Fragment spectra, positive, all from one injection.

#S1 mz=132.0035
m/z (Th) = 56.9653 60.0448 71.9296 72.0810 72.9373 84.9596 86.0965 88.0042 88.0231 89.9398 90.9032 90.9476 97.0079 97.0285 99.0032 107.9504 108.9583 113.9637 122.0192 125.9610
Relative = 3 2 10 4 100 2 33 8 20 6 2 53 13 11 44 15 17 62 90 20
Unassigned. RT 76 s.

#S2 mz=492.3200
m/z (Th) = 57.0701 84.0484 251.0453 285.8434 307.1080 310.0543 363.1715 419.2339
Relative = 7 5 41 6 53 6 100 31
ann = [C4H9+] - - - [C16H20O4P+] - [C20H28O4P+] [C24H36O4P+ (C4H11N lost)]
Tentatively bis(2,4-ditert-butylphenyl) hydrogen phosphate, CC(C)(C)c1ccc(OP(=O)(O)Oc2ccc(C(C)(C)C)cc2C(C)(C)C)c(C(C)(C)C)c1 (C28H43O4P, [M+NH4]+). RT 468 s.
Ranked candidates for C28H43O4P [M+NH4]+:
- bis(2,4-ditert-butylphenyl) hydrogen phosphate, CC(C)(C)c1ccc(OP(=O)(O)Oc2ccc(C(C)(C)C)cc2C(C)(C)C)c(C(C)(C)C)c1 (0.63)
- bis(2,6-ditert-butylphenyl) hydrogen phosphate, CC(C)(C)c1cccc(C(C)(C)C)c1OP(=O)(O)Oc1c(C(C)(C)C)cccc1C(C)(C)C (0.04)
- bis(3,5-ditert-butylphenyl) hydrogen phosphate, CC(C)(C)c1cc(OP(=O)(O)Oc2cc(C(C)(C)C)cc(C(C)(C)C)c2)cc(C(C)(C)C)c1 (0.03)
- something else (0.30)

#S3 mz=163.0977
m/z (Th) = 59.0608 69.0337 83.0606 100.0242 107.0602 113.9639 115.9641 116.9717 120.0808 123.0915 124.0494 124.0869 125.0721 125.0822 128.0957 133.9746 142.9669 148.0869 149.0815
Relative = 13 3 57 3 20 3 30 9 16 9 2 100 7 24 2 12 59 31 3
ann = [C2H7N2+] - [C4H7N2+ (C4H4N2 lost)] - [C6H7N2+ (C2H4N2 lost)] - - - - [C7H11N2+ (CN2 lost)] - [C6H10N3+ (C2HN lost)] - [C5H9N4+ (C3H2 lost)] - - - - -
Ion formula probably C8H11N4+. RT 454 s.

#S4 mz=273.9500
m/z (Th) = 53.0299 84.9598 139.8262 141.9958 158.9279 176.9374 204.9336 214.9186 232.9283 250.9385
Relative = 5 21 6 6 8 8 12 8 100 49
Reads as inorganic or metal-containing ion. RT 133 s.

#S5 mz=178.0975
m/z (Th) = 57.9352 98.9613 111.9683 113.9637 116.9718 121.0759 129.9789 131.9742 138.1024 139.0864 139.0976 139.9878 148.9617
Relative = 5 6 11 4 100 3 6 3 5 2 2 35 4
Ion formula C9H12N3O+; adduct and structure open. A better scan would help confirm this. Much of the strong signal is not assigned to this ion. RT 528 s.

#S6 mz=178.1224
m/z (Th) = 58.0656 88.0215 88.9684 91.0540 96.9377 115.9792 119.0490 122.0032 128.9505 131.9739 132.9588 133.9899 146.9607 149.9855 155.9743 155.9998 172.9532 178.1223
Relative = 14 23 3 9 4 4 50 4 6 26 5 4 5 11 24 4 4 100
Ion formula C11H16NO+; adduct and structure open. RT 195 s.

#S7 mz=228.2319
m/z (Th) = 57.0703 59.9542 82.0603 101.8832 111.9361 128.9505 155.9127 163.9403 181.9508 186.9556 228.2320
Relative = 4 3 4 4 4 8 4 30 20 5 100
Reads as inorganic or metal-containing ion. RT 184 s.

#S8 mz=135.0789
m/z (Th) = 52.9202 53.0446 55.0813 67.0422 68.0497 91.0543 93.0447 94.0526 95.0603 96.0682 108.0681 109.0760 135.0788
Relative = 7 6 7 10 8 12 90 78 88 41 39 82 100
Precursor loses HCN to 108.0681. RT 583 s.

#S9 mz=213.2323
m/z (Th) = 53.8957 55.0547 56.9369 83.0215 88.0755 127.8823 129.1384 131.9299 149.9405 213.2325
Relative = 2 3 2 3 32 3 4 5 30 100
No annotation. RT 273 s.

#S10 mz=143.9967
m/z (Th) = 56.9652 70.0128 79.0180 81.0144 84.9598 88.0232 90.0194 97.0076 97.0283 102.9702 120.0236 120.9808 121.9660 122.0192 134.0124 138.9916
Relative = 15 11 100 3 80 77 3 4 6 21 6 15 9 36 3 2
No annotation. RT 245 s.

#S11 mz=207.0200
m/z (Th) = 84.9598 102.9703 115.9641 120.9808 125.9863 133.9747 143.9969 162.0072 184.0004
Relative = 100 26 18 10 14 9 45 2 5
Reads as inorganic or metal-containing ion. RT 312 s.

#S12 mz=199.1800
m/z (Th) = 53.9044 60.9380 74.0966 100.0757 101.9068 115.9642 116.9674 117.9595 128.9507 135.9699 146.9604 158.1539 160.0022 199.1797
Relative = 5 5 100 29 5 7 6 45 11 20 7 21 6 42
ann = - - [C4H12N+] [C5H10NO+ (C6H13N lost)] - - - - - - - [C9H20NO+ (C2H3N lost)] - [C11H23N2O+ precursor]
C11H23N2O+; most likely C11H22N2O as [M+H]+. No structure assigned. A better scan would help confirm this. RT 518 s.
Ranked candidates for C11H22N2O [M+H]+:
- 3-cyclohexyl-1,1-diethylurea, CCN(CC)C(=O)NC1CCCCC1 (0.35)
- something else (0.65)

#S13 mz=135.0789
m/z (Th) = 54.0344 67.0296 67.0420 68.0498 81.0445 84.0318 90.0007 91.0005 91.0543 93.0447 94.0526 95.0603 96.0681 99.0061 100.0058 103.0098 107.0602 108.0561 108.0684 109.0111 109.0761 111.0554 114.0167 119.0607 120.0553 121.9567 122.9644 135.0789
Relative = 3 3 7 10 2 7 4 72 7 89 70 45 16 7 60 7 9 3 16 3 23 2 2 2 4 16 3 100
Precursor loses HCN to 108.0684. RT 504 s.

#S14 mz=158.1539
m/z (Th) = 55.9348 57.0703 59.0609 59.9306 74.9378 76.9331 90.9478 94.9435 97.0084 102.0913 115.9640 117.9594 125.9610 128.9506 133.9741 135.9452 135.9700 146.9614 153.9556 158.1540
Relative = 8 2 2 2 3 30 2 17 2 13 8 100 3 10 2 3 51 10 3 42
Ion formula probably C9H20NO+. Much of the strong signal is not assigned to this ion. RT 448 s.

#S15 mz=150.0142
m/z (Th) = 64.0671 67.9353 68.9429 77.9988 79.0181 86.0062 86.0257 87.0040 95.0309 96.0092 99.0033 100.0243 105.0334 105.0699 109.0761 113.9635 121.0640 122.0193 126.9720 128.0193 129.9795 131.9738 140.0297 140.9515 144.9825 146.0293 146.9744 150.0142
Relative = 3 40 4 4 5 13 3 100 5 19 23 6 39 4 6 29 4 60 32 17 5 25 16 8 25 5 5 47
Precursor loses CO to 122.0193. RT 326 s.

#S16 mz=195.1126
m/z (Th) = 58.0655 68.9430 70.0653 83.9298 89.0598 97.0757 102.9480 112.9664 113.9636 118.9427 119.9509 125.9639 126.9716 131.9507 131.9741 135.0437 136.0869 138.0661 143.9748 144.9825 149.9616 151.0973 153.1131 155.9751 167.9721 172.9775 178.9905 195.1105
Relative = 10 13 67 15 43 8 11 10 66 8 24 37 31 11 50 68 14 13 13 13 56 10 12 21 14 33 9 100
Unknown. RT 510 s.

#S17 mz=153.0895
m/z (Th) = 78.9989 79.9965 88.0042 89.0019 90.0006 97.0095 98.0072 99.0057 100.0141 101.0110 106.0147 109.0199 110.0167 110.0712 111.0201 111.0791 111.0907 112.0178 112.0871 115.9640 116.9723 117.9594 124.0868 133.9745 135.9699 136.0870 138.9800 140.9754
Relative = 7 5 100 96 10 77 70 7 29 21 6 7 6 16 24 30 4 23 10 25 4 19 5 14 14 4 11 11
Precursor loses C2H2O to 111.0791. RT 507 s.

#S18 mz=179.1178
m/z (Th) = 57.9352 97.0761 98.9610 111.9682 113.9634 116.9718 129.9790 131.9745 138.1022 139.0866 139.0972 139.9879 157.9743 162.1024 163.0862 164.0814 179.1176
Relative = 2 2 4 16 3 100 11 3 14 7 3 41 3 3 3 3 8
No confident match or formula. RT 564 s.

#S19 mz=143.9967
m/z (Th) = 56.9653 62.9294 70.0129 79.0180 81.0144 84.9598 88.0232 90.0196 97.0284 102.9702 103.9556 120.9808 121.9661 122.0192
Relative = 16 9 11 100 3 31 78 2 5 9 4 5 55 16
No annotation. RT 327 s.

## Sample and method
Acquired on: Q Exactive
Method: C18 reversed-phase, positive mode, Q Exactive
Run type: blank
Dataset: SEED - - part 1 Jan 2018
Tags: SEED, Human
Accession: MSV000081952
